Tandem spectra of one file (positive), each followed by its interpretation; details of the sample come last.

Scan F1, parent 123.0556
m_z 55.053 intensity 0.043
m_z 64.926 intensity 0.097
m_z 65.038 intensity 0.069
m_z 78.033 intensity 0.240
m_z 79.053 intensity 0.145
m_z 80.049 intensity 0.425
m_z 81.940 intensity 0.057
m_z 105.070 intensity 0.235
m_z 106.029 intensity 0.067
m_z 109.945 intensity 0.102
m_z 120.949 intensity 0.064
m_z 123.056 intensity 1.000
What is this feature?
The ion is C6H7N2O+. This scan alone may not settle the call. tR 13.0 min.

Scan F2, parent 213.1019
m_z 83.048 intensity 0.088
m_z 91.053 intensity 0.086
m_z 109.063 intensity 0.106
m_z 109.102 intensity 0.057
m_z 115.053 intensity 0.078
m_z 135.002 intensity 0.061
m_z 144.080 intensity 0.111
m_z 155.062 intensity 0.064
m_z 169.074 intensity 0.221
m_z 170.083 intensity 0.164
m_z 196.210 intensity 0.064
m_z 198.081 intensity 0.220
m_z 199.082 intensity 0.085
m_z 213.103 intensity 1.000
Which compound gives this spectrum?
The ion is C13H13N2O+. tR 13.0 min.

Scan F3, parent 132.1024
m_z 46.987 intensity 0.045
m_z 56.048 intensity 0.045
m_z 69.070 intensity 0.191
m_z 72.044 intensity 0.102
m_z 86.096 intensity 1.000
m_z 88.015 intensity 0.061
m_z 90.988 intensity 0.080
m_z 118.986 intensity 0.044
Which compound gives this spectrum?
[M+H]+ of C6H13NO2; a weak lead is Leucine, CC(C)CC(N)C(=O)O or something close to it. Class: Carboxylic acids and derivatives. This scan alone may not settle the call. tR 13.0 min.
Ranked candidates for C6H13NO2 [M+H]+: Leucine, CC(C)CC(N)C(=O)O (55%); Isoleucine, CCC(C)C(N)C(=O)O (10%); not listed (35%)
Assigned peaks: 69.070 = C5H9+; 72.044 = C3H6NO+; 86.096 = C5H12N+

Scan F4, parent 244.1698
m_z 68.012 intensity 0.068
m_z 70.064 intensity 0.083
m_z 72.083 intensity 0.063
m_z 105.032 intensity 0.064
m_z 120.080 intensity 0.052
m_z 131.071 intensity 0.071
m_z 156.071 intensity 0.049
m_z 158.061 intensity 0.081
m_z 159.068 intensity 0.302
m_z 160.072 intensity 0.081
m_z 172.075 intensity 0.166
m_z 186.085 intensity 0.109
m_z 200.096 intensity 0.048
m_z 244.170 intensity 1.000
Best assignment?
[M+H]+ of C16H21NO; a weak lead is HHQ, CCCCCCCc1cc(=O)c2ccccc2[nH]1 or something close to it. tR 13.0 min.

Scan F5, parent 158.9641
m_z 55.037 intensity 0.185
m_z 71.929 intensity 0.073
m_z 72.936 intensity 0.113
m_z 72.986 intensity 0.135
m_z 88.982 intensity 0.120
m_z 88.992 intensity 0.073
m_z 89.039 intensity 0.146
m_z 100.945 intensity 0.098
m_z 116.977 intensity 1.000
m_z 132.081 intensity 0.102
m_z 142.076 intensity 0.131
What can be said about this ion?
Unknown. tR 13.0 min.

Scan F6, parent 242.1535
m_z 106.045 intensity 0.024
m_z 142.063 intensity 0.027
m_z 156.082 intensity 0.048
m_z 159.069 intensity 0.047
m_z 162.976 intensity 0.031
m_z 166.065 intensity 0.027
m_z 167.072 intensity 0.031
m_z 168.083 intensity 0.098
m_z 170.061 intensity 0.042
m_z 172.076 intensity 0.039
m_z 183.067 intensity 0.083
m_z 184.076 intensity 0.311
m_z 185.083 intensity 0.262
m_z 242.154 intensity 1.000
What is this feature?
Unassigned. tR 13.0 min.

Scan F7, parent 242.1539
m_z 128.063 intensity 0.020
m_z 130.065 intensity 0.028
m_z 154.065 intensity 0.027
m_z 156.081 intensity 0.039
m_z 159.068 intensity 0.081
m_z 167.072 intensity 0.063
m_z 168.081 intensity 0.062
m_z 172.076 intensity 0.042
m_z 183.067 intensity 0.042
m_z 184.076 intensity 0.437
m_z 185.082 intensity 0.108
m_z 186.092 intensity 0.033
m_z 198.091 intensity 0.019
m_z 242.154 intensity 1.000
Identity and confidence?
Formula candidates: C16H20NO+, score 0.83. The first would be C16H19NO as [M+H]+. Under C16H20NO+: assigned ions: 198.091 C13H12NO+, 186.092 C12H12NO+, 184.076 C12H10NO+, 172.076 C11H10NO+, 168.081 C12H10N+, 156.081 C11H10N+, 154.065 C11H8N+, 130.065 C9H8N+. tR 13.0 min.

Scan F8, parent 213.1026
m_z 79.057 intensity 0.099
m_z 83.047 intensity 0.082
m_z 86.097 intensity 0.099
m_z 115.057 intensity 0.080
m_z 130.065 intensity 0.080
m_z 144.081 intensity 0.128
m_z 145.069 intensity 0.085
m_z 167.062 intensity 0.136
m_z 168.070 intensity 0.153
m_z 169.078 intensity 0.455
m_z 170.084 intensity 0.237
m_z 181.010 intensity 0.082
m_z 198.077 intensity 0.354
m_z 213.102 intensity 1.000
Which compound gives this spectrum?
The ion is C13H13N2O+. tR 13.0 min.

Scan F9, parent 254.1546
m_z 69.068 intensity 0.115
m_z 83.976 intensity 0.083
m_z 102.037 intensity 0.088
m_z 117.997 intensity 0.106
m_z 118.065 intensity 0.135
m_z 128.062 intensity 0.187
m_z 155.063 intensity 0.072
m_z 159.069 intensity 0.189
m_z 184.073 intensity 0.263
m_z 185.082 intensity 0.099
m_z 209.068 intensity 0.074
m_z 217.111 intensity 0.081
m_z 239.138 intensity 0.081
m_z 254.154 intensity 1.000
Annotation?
By mass alone: 118.065 C8H8N+. tR 13.0 min.

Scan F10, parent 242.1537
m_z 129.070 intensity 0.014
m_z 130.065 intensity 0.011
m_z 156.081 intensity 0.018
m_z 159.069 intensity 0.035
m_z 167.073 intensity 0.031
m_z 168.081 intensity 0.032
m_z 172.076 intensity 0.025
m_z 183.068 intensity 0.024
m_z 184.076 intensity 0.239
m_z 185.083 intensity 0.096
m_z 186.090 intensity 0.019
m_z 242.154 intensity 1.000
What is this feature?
By mass alone: 156.081 C11H10N+, 129.070 C10H9+. tR 13.1 min.

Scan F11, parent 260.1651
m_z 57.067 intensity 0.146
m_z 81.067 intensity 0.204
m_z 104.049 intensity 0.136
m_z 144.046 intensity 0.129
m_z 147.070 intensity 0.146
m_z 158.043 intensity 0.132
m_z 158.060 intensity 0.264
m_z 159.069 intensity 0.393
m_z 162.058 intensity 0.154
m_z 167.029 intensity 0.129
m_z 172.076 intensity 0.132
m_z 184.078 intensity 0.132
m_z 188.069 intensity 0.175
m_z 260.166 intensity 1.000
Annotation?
C16H22NO2+; most likely C16H21NO2 as [M+H]+. No structure assigned. Some main peaks are unassigned, so the spectrum may be mixed. tR 13.1 min.

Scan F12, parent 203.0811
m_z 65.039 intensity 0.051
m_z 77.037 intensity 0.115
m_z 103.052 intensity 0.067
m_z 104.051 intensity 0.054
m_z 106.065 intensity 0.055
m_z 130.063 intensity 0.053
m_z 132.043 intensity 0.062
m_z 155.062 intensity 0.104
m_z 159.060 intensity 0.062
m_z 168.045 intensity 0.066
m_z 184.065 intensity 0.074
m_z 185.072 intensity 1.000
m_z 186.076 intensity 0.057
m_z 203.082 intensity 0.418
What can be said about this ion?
Tentatively Vasicinone, O=c1c2ccccc2nc2n1CCC2O (C11H10N2O2, [M+H]+). Class: Diazanaphthalenes. tR 13.1 min.
Ranked candidates for C11H10N2O2 [M+H]+: Vasicinone, O=c1c2ccccc2nc2n1CCC2O (61%); not listed (39%)
Assigned peaks: 65.039 = C5H5+; 104.051 = C7H6N+; 106.065 = C7H8N+; 168.045 = C11H6NO+; 185.072 = C11H9N2O+; 203.082 = precursor

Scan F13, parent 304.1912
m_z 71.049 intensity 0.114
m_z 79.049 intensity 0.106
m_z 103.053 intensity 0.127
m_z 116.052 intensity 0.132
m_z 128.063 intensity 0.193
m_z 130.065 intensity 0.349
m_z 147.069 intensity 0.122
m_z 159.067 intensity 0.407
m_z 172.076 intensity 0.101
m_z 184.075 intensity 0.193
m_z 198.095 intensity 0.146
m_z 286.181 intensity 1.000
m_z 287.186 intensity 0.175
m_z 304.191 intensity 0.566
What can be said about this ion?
Best ion formula, uncertain: C18H26NO3+. tR 13.1 min.
Assigned peaks: 71.049 = C4H7O+; 130.065 = C9H8N+; 159.067 = C10H9NO+•; 172.076 = C11H10NO+; 286.181 = C18H24NO2+; 304.191 = precursor

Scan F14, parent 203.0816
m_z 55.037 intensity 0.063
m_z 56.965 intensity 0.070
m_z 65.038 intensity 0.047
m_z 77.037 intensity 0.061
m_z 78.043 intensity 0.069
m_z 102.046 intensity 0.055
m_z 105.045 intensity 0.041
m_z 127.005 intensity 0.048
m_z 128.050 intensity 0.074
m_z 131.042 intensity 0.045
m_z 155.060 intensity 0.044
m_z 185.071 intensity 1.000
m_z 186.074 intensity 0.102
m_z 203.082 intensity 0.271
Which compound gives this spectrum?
Tentatively Vasicinone, O=c1c2ccccc2nc2n1CCC2O (C11H10N2O2, [M+H]+). This scan alone may not settle the call. tR 13.1 min.
Ranked candidates for C11H10N2O2 [M+H]+: Vasicinone, O=c1c2ccccc2nc2n1CCC2O (57%); not listed (43%)
Assigned peaks: 65.038 = C5H5+; 105.045 = C6H5N2+; 128.050 = C9H6N+; 155.060 = C10H7N2+; 185.071 = C11H9N2O+; 203.082 = precursor

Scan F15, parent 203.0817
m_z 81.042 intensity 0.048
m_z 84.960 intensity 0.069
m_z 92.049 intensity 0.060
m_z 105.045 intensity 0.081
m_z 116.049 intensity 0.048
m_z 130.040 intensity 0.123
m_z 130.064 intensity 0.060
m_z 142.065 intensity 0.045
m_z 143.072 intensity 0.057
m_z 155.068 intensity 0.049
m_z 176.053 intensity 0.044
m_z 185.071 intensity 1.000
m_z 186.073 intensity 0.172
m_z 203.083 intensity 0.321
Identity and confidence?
[M+H]+ of C11H10N2O2, probably Vasicinone, O=c1c2ccccc2nc2n1CCC2O. This scan alone may not settle the call. tR 13.1 min.
Ranked candidates for C11H10N2O2 [M+H]+: Vasicinone, O=c1c2ccccc2nc2n1CCC2O (82%); not listed (18%)
Assigned peaks: 92.049 = C6H6N+; 105.045 = C6H5N2+; 116.049 = C8H6N+; 142.065 = C10H8N+; 185.071 = C11H9N2O+; 203.083 = precursor

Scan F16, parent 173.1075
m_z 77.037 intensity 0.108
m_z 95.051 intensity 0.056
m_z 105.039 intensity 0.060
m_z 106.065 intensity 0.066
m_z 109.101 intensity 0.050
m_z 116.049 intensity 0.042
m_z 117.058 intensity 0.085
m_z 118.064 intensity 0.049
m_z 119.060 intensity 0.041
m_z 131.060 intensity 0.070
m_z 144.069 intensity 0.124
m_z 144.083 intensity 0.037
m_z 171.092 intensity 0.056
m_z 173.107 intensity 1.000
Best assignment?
The ion is C11H13N2+. tR 13.1 min.

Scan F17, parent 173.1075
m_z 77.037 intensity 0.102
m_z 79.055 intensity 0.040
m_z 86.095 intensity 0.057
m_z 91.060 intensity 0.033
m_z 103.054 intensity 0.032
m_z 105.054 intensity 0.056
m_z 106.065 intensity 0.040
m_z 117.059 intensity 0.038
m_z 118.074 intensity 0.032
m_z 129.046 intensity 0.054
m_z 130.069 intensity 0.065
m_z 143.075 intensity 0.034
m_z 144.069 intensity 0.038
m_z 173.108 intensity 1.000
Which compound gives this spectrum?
Best ion formula, uncertain: C11H13N2+. tR 13.1 min.

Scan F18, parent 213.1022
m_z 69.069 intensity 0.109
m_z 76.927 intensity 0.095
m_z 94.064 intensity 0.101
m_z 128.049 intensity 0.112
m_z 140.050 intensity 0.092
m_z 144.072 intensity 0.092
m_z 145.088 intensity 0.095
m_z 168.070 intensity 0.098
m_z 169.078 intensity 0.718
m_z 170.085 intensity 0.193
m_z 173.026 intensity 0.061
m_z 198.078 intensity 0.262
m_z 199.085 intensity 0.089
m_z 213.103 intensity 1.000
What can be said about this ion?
The ion is C13H13N2O+. This scan alone may not settle the call. tR 13.1 min.

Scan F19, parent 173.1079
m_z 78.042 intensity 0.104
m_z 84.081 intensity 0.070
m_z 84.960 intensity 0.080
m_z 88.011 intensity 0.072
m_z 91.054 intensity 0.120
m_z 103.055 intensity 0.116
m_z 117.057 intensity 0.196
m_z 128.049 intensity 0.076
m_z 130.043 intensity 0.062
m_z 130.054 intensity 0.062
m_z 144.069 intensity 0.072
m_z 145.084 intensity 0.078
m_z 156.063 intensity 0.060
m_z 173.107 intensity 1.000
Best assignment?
Best ion formula, uncertain: C11H13N2+. tR 13.1 min.

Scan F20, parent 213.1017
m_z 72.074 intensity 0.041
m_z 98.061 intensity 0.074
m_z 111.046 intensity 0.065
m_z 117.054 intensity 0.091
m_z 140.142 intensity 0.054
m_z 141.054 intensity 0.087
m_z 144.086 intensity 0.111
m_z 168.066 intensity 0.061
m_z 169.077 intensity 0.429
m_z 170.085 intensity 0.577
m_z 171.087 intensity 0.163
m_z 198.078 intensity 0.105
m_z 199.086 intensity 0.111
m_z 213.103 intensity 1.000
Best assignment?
C13H13N2O+; most likely C13H12N2O as [M+H]+. No structure assigned. This scan alone may not settle the call. tR 13.1 min.
Ranked candidates for C13H12N2O [M+H]+: Harmine, COc1ccc2c(c1)[nH]c1c(C)nccc12 (12%); 6-Methoxyharman, COc1ccc2[nH]c3c(C)nccc3c2c1 (8%); not listed (80%)
Assigned peaks: 169.077 = C11H9N2+; 170.085 = C11H10N2+•; 198.078 = C12H10N2O+•; 199.086 = C12H11N2O+; 213.103 = precursor

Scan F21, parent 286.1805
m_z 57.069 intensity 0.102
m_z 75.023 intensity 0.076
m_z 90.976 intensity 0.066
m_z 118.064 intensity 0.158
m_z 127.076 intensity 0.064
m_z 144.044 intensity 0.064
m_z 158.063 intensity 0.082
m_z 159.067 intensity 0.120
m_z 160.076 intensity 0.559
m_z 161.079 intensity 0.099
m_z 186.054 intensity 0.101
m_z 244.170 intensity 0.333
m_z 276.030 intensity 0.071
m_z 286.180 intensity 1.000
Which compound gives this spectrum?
C18H24NO2+; most likely C18H23NO2 as [M+H]+. No structure assigned. tR 13.2 min.
Assigned peaks: 57.069 = C4H9+; 118.064 = C8H8N+; 127.076 = C7H11O2+; 144.044 = C9H6NO+; 160.076 = C10H10NO+; 186.054 = C11H8NO2+; 244.170 = C16H22NO+; 286.180 = precursor

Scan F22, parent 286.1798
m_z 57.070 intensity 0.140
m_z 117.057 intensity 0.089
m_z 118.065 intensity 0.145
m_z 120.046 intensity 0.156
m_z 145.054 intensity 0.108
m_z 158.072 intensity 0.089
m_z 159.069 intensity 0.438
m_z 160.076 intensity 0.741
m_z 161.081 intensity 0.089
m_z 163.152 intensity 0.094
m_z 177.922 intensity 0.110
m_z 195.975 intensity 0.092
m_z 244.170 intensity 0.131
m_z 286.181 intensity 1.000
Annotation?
C18H24NO2+; most likely C18H23NO2 as [M+H]+. No structure assigned. tR 13.2 min.

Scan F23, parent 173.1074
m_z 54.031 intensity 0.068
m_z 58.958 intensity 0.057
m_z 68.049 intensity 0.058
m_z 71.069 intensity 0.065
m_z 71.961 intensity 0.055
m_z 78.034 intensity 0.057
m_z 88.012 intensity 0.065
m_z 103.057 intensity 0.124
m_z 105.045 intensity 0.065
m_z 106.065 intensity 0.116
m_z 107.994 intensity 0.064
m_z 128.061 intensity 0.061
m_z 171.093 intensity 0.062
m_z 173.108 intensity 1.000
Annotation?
Best ion formula, uncertain: C11H13N2+. tR 13.2 min.

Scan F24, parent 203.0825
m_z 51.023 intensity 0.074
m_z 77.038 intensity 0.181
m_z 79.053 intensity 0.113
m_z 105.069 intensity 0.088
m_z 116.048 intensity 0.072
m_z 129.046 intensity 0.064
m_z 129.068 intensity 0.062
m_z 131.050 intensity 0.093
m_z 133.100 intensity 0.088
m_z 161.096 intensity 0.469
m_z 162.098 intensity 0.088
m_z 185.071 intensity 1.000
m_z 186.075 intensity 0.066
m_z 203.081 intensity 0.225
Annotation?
Tentatively Vasicinone, O=c1c2ccccc2nc2n1CCC2O (C11H10N2O2, [M+H]+). This scan alone may not settle the call. tR 13.2 min.
Ranked candidates for C11H10N2O2 [M+H]+: Vasicinone, O=c1c2ccccc2nc2n1CCC2O (61%); not listed (39%)
Assigned peaks: 51.023 = C4H3+; 105.069 = C8H9+; 129.046 = C8H5N2+; 131.050 = C9H7O+; 185.071 = C11H9N2O+; 203.081 = precursor

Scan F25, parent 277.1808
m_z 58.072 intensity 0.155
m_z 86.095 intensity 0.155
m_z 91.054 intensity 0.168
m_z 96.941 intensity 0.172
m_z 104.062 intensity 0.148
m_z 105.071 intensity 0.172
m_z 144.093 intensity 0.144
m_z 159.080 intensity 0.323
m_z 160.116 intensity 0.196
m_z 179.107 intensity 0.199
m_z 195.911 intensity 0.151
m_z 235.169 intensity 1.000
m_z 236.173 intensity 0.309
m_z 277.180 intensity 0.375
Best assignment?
By mass alone: 91.054 C7H7+. tR 13.2 min.

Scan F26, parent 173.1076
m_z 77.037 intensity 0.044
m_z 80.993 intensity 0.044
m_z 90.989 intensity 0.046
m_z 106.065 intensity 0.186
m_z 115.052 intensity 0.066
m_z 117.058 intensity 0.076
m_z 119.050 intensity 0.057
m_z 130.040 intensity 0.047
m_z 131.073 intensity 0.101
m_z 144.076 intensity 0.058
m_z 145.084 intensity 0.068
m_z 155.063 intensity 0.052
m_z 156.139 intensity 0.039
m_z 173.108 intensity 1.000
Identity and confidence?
The ion is C11H13N2+. tR 13.2 min.

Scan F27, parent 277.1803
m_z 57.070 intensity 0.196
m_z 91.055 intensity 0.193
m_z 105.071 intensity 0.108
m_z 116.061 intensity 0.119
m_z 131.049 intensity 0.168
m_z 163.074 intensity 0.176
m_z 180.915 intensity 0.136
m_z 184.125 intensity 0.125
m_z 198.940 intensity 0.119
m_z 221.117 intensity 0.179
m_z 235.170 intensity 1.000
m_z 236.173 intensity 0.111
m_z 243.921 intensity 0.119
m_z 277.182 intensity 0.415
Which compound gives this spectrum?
C17H25O3+; most likely C17H24O3 as [M+H]+. No structure assigned. tR 13.2 min.
Assigned peaks: 57.070 = C4H9+; 91.055 = C7H7+; 105.071 = C8H9+; 131.049 = C9H7O+; 184.125 = C14H16+•; 221.117 = C13H17O3+; 235.170 = C15H23O2+; 277.182 = precursor

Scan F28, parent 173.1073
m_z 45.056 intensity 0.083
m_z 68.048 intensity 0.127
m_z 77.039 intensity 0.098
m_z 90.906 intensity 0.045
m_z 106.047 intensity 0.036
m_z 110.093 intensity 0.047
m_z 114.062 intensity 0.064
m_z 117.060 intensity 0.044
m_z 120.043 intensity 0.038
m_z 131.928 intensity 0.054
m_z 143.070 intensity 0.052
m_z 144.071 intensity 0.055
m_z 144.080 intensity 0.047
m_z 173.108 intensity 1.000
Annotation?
Best ion formula, uncertain: C11H13N2+. tR 13.2 min.

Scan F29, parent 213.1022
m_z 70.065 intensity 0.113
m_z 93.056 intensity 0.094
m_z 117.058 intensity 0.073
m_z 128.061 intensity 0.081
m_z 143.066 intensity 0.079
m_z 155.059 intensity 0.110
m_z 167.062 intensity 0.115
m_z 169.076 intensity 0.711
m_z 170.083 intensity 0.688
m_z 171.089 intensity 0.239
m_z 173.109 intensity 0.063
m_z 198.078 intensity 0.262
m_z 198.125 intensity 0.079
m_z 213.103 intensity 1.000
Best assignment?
[M+H]+ of C13H12N2O, probably Harmine, COc1ccc2c(c1)[nH]c1c(C)nccc12. tR 13.3 min.
Ranked candidates for C13H12N2O [M+H]+: Harmine, COc1ccc2c(c1)[nH]c1c(C)nccc12 (84%); not listed (16%)
Assigned peaks: 70.065 = C4H8N+; 117.058 = C8H7N+•; 128.061 = C10H8+•; 169.076 = C11H9N2+; 170.083 = C11H10N2+•; 198.078 = C12H10N2O+•; 213.103 = precursor

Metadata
Organism or sample type: Pseudomonas aeruginosa
Instrument: timsTOF Pro
Method: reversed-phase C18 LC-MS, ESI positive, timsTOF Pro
Extract: methanol
Time: grown to OD600 about 2
Strain: isolate Psae1837
Medium: LB medium
Material: bacterial cell pellet
Data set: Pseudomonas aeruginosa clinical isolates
